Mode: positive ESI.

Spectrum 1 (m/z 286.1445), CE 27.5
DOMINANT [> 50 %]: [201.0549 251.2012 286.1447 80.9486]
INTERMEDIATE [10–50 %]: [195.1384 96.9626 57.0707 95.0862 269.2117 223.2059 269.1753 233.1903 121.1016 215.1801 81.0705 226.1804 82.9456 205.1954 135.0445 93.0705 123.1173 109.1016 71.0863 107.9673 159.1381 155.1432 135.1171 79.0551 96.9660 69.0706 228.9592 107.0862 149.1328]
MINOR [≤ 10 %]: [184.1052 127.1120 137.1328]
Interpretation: Best ion formula, uncertain: C17H20NO3+. The spectrum may be mixed. Retention time: 70 s.

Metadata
Organism or sample type: Homo sapiens
MS platform: Thermo Q Exactive Orbitrap
Study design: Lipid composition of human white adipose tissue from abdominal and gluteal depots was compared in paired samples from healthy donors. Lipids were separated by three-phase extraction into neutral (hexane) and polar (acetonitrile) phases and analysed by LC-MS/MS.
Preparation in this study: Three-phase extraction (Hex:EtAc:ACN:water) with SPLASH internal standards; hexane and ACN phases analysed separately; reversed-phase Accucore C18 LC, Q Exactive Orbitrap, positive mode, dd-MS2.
Material: adipose tissue
Clinical group: healthy
Extract: hexane phase (neutral lipids)
This injection: sample source: Gluteal WAT
Dataset: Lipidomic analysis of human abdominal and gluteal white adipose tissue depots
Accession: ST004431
